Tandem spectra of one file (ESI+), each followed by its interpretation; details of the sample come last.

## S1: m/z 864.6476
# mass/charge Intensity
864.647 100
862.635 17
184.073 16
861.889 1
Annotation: Tentative composition C50H91NO8P+. Elutes at 7.3 min.

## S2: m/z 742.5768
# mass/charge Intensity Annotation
601.519 100 C39H69O4+
184.072 35 C5H15NO4P+
737.581 33
739.584 18
736.577 15
734.568 14
Annotation: Tentative composition C42H81NO7P+. Estimated probability 0.66. Elutes at 6.5 min.

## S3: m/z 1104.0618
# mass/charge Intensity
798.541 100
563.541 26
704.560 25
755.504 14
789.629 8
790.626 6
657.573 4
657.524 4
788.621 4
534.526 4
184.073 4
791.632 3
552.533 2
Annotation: Tentative composition C70H139N2O6+. Some main peaks are unassigned, so the spectrum may be mixed. Elutes at 7.2 min.

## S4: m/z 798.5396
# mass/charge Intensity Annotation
563.541 100 C37H71O3+
704.560 82 C44H75NNaO4+
798.543 73 C45H78NNaO7P+ precursor
755.499 11 C43H73NaO7P+
657.548 7
789.621 6
184.073 5
790.628 5
788.614 3
791.624 3
Annotation: Tentative composition C45H78NNaO7P+. Class: Glycerophospholipids. A better scan would help confirm this. Estimated probability 0.70. Elutes at 7.2 min.

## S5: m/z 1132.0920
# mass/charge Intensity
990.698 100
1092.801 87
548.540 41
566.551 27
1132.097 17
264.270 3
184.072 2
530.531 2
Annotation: The ion is C72H143N2O6+. Another ion of the same compound would help confirm this. Some main peaks are unassigned, so the spectrum may be mixed. Elutes at 7.4 min.

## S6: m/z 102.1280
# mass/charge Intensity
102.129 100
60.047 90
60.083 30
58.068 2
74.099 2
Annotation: Tentative composition C6H16N+. Some main peaks are unassigned, so the spectrum may be mixed. Elutes at 7.3 min.

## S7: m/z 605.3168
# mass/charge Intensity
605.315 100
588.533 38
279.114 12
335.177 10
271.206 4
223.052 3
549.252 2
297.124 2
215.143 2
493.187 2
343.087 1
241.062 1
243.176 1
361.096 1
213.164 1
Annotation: The ion is C33H51O6P2+. Elutes at 7.4 min.

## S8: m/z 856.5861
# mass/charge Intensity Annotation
856.584 100 C48H84NNaO8P+ precursor
776.562 60 C45H79NO7P+
635.539 30
797.502 16
387.286 15 C23H40NaO3+
673.515 14
390.279 5
718.576 2
184.072 2
Annotation: C48H84NNaO8P+; most likely C48H84NO8P as [M+Na]+. No structure assigned. Class: Glycerophospholipids. A better scan would help confirm this. Estimated probability 0.84. Elutes at 6.7 min.

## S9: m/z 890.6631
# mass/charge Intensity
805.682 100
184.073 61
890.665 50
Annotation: Tentative composition C52H93NO8P+. Elutes at 7.3 min.

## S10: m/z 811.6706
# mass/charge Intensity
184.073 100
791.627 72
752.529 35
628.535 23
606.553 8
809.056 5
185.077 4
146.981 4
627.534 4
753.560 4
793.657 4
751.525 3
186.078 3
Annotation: C47H92N2O6P+; most likely C47H91N2O6P as [M+H]+. No structure assigned. Elutes at 7.2 min.

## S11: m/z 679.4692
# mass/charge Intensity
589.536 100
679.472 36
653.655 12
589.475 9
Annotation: Tentative composition C41H68KO5+. Another ion of the same compound would help confirm this. Some main peaks are unassigned, so the spectrum may be mixed. Elutes at 7.4 min.

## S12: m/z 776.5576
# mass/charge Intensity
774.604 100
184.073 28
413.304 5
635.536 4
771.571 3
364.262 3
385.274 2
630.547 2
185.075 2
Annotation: Tentative composition C45H79NO7P+. A better scan would help confirm this. Some main peaks are unassigned, so the spectrum may be mixed. Elutes at 6.9 min.

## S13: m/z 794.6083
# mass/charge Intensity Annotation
794.600 100 C46H85NO7P+ precursor
629.552 47 C41H73O4+
770.582 31
653.549 26
184.073 22 C5H15NO4P+
784.584 21
762.604 18
773.605 9
764.613 5
632.560 5 C40H74NO4+
785.592 5
763.607 5
725.507 3
601.518 2
652.538 1
630.557 1
Annotation: Tentative composition C46H85NO7P+. Estimated probability 0.57. Elutes at 7.1 min.

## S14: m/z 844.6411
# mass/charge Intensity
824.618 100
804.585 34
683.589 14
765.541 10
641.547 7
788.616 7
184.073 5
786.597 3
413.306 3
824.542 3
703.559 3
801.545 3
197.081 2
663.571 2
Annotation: Tentative composition C45H92NNaO9P+. Another ion of the same compound would help confirm this. Elutes at 7.4 min.

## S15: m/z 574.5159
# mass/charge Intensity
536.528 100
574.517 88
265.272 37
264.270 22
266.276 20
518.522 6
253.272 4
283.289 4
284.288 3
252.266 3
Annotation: The ion is C35H69NNaO3+. A better scan would help confirm this. Elutes at 7.1 min.

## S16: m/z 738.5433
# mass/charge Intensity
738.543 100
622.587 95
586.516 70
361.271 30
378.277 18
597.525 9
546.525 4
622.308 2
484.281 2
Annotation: The ion is C42H77NO7P+. Elutes at 7.0 min.

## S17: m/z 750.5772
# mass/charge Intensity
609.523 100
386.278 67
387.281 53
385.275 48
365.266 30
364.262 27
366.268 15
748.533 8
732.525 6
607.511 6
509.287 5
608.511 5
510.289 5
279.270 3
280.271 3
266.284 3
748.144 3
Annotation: Tentative formulas, best first: C42H82NNaO6P+ 0.18. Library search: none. Elutes at 6.5 min.

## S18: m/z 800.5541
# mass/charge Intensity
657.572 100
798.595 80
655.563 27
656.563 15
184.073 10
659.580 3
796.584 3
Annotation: Tentatively the lipid PE O-40:6 (C45H80NO7P, [M+Na]+). Another ion of the same compound would help confirm this. Estimated probability 0.54. Elutes at 7.3 min.

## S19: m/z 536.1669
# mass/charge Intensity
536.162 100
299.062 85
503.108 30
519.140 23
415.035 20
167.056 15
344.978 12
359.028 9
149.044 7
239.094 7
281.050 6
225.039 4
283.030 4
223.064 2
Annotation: Likely siloxane background ion. Estimated probability 0.95. Elutes at 6.9 min.

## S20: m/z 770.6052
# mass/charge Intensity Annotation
629.550 100 C41H73O4+
764.610 44
184.073 25 C5H15NO4P+
185.077 7
186.078 3
762.601 2
Annotation: C44H85NO7P+; most likely C44H84NO7P as [M+H]+. No structure assigned. Class: Glycerophospholipids. Estimated probability 0.88. Elutes at 7.1 min.

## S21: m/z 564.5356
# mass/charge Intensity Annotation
546.525 100 C36H68NO2+
262.253 67 C18H32N+
564.537 27 C36H70NO3+ precursor
528.515 14 C36H66NO+
280.264 12 C18H34NO+
250.253 7 C17H32N+
516.516 4
Annotation: Tentatively the lipid Cer 36:2;O2 (C36H69NO3, [M+H]+). Estimated probability 0.58. Elutes at 6.9 min.

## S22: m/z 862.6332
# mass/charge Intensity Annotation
862.634 100 C50H89NO8P+ precursor
838.633 61
762.602 52
184.073 29 C5H15NO4P+
820.643 13
653.545 3
794.585 2
Annotation: Tentative composition C50H89NO8P+. Estimated probability 0.88. Elutes at 7.1 min.

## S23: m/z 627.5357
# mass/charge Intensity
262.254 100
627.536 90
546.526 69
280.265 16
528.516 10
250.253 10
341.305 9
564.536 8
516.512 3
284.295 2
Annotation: Tentative composition C41H71O4+. This spectrum alone may not be enough to confirm it. Some main peaks are unassigned, so the spectrum may be mixed. Elutes at 6.9 min.

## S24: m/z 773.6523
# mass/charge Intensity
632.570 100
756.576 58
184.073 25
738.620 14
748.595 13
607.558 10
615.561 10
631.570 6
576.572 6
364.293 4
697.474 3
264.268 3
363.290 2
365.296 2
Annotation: Tentative composition C44H90N2O6P+. Another ion of the same compound would help confirm this. Elutes at 7.4 min.

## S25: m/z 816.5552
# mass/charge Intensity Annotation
675.535 100 C45H71O4+
816.555 97 C47H79NO8P+ precursor
767.571 67
626.524 31 C37H73NO4P+
184.073 6 C5H15NO4P+
631.563 5 C41H75O4+
625.518 2
Annotation: Tentative composition C47H79NO8P+. Class: Glycerophospholipids. Estimated probability 0.89. Elutes at 6.5 min.

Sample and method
Organism or sample type: Mus musculus
Genotype: ABCA1/ABCG1 double knockout, RPE specific (Tyrosinase Cre)
Sex: female
Time: 1 year old
Material: retinal tissue
Method: QTOF positive mode
Study: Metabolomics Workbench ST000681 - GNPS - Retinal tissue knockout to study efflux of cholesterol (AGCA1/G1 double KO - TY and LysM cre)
Keywords: Metabolomics Workbench, ST000681, MS analysis
